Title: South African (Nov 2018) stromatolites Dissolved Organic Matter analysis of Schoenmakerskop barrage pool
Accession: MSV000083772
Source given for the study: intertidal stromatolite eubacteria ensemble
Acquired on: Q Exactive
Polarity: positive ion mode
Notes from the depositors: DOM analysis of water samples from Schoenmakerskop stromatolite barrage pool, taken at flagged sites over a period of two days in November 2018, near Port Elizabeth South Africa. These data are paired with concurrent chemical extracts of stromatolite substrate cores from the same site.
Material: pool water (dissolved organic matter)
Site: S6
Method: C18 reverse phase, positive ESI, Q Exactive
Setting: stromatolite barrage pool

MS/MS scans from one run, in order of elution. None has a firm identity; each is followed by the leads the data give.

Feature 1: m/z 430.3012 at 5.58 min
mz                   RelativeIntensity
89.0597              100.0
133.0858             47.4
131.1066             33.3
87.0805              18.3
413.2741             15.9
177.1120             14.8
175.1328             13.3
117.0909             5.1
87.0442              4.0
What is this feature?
[M+NH4]+ of C19H40O9; best candidate, uncertain: CCCOCCOCCOCCOCCOCCOCCOCCOCCO.
Peaks:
  m/z 413.2741 C19H41O9+ (loss of NH3)
  m/z 177.1120 C8H17O4+
  m/z 175.1328 C9H19O3+
  m/z 131.1066 C7H15O2+
  m/z 117.0909 C6H13O2+
  m/z 89.0597 C4H9O2+
  m/z 87.0805 C5H11O+
  m/z 87.0442 C4H7O2+
Chance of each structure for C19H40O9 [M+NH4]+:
  CCCOCCOCCOCCOCCOCCOCCOCCOCCO 55%
  CC(C)OCCOCCOCCOCCOCCOCCOCCOCCO 7%
  none of these 38%

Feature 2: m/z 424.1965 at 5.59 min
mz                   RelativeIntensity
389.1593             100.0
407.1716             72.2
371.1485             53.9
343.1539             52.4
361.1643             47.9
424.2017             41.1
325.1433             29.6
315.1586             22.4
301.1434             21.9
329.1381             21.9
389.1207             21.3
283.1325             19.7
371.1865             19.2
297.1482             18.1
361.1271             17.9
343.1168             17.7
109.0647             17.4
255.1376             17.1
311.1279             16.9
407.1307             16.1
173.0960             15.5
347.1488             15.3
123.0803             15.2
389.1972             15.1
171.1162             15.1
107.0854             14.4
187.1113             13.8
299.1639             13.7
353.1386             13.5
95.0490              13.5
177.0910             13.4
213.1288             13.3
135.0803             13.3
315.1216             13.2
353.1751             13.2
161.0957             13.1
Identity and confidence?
Likely formula C21H26O8 ([M+NH4]+, ion C21H30NO8+).
Peaks:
  m/z 389.1593 C21H25O7+ (loss of H2O + NH3)
  m/z 371.1485 C21H23O6+ (loss of 2 H2O + NH3)
  m/z 361.1643 C20H25O6+ (loss of CH5NO2)
  m/z 361.1271 C19H21O7+ (loss of C2H9NO)
  m/z 353.1386 C21H21O5+ (loss of H9NO3)
  m/z 347.1488 C19H23O6+ (loss of C2H7NO2)
  m/z 343.1539 C20H23O5+ (loss of CH7NO3)
  m/z 343.1168 C19H19O6+ (loss of C2H11NO2)
  m/z 329.1381 C19H21O5+ (loss of C2H9NO3)
  m/z 325.1433 C20H21O4+ (loss of CH9NO4)
  m/z 315.1586 C19H23O4+ (loss of C2H7NO4)
  m/z 315.1216 C18H19O5+ (loss of C3H11NO3)
  m/z 311.1279 C19H19O4+ (loss of C2H11NO4)
  m/z 301.1434 C18H21O4+ (loss of C3H9NO4)
  m/z 299.1639 C19H23O3+ (loss of C2H7NO5)
  m/z 297.1482 C19H21O3+ (loss of C2H9NO5)
  m/z 283.1325 C18H19O3+ (loss of C3H11NO5)
  m/z 255.1376 C17H19O2+ (loss of C4H11NO6)
  m/z 187.1113 C13H15O+
  m/z 177.0910 C11H13O2+
  m/z 173.0960 C12H13O+
  m/z 171.1162 C13H15+
  m/z 161.0957 C11H13O+
  m/z 135.0803 C9H11O+
  m/z 109.0647 C7H9O+
  m/z 107.0854 C8H11+
  m/z 95.0490 C6H7O+

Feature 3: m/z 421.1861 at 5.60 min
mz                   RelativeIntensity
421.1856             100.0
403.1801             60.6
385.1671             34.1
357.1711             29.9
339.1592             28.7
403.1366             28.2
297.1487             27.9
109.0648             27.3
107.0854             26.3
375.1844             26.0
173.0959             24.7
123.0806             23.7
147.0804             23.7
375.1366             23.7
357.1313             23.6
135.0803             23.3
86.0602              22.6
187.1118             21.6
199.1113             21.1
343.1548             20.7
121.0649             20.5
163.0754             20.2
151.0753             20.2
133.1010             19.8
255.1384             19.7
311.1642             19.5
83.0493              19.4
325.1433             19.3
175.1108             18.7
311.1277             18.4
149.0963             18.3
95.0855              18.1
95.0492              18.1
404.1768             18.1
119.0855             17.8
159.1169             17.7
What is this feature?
Likely formula C22H28O8 ([M+H]+, ion C22H29O8+).
Peaks:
  m/z 421.1856 C22H29O8+ precursor
  m/z 343.1548 C20H23O5+ (loss of C2H6O3)
  m/z 339.1592 C21H23O4+ (loss of CH6O4)
  m/z 325.1433 C20H21O4+ (loss of C2H8O4)
  m/z 311.1642 C20H23O3+ (loss of C2H6O5)
  m/z 311.1277 C19H19O4+ (loss of C3H10O4)
  m/z 297.1487 C19H21O3+ (loss of C3H8O5)
  m/z 255.1384 C17H19O2+ (loss of C5H10O6)
  m/z 199.1113 C14H15O+
  m/z 187.1118 C13H15O+
  m/z 175.1108 C12H15O+
  m/z 173.0959 C12H13O+
  m/z 163.0754 C10H11O2+
  m/z 159.1169 C12H15+
  m/z 151.0753 C9H11O2+
  m/z 149.0963 C10H13O+
  m/z 147.0804 C10H11O+
  m/z 135.0803 C9H11O+
  m/z 121.0649 C8H9O+
  m/z 119.0855 C9H11+
  m/z 109.0648 C7H9O+
  m/z 107.0854 C8H11+
  m/z 95.0855 C7H11+
  m/z 95.0492 C6H7O+
  m/z 83.0493 C5H7O+

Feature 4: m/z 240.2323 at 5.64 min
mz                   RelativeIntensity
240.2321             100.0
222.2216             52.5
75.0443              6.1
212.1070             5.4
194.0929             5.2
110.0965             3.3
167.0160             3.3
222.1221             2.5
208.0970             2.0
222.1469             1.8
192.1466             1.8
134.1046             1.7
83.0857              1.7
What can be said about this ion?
Likely formula C15H29NO ([M+H]+, ion C15H30NO+).
Peaks:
  m/z 240.2321 C15H30NO+ precursor
  m/z 222.2216 C15H28N+ (loss of H2O)
  m/z 110.0965 C7H12N+ (loss of C8H18O)

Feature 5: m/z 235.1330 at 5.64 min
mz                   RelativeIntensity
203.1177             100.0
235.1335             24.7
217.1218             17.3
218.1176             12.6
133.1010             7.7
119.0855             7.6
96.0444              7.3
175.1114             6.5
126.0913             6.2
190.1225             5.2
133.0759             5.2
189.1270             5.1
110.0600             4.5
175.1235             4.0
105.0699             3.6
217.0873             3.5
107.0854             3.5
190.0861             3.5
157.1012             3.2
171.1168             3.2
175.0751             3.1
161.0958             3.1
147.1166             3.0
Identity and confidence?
The ion is C14H19O3+. This scan alone may not settle the call. Much of the strong signal is not assigned to this ion.

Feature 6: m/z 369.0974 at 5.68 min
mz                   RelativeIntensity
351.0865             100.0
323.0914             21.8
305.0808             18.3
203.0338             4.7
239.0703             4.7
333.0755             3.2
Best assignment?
Likely formula C20H16O7 ([M+H]+, ion C20H17O7+).
Peaks:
  m/z 351.0865 C20H15O6+ (loss of H2O)
  m/z 323.0914 C19H15O5+ (loss of CH2O2)
  m/z 305.0808 C19H13O4+ (loss of CH2O2 + H2O)
  m/z 239.0703 C15H11O3+ (loss of C5H6O4)
  m/z 203.0338 C11H7O4+ (loss of C9H10O3)
Chance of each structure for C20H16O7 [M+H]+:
  COc1cccc2c1C(=O)C1=C(C2=O)c2c(O)cc(CO)cc2C(O)C1O 6%
  COc1cc2c(c3c1CC(C)(O)C(O)C3=O)C(=O)c1cccc(O)c1C2=O 4%
  none of these 90%

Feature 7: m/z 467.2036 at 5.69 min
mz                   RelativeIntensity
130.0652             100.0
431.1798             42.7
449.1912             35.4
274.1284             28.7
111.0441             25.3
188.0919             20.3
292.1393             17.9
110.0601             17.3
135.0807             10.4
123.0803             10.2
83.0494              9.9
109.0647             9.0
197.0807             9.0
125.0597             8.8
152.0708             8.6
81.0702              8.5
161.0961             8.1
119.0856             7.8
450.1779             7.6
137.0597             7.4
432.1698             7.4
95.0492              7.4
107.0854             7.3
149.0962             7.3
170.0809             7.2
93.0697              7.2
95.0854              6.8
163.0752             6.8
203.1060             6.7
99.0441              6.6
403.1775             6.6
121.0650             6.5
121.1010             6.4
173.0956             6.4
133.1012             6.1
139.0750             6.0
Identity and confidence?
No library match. No confident formula. Small ions: 173.0956 C12H13O+, 170.0809 C8H12NO3+, 152.0708 C8H10NO2+, 149.0962 C10H13O+, 137.0597 C8H9O2+, 135.0807 C9H11O+, 130.0652 C9H8N+, 125.0597 C7H9O2+, 121.0650 C8H9O+, 119.0856 C9H11+, 111.0441 C6H7O2+, 110.0601 C6H8NO+, 109.0647 C7H9O+, 107.0854 C8H11+, 99.0441 C5H7O2+, 95.0854 C7H11+, 95.0492 C6H7O+, 93.0697 C7H9+, 83.0494 C5H7O+, 81.0702 C6H9+.

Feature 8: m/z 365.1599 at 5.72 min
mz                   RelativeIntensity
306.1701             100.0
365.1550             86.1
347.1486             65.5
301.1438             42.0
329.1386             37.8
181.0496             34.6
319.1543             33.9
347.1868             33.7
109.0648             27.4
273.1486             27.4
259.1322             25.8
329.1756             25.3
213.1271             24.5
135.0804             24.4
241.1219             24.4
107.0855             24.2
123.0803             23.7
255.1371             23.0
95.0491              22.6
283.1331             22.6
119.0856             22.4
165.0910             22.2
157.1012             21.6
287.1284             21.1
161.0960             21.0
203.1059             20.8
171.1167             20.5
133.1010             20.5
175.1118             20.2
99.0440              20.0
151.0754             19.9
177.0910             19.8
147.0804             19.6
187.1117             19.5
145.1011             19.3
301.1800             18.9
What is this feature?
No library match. No confident formula. Mass differences fit H2O to 347.1486, 2 H2O to 329.1386, CH2O2 to 319.1543, CH2O2 + H2O to 301.1438. Small ions: 171.1167 C13H15+, 165.0910 C10H13O2+, 157.1012 C12H13+, 151.0754 C9H11O2+, 145.1011 C11H13+, 135.0804 C9H11O+, 119.0856 C9H11+, 109.0648 C7H9O+, 107.0855 C8H11+, 99.0440 C5H7O2+, 95.0491 C6H7O+.
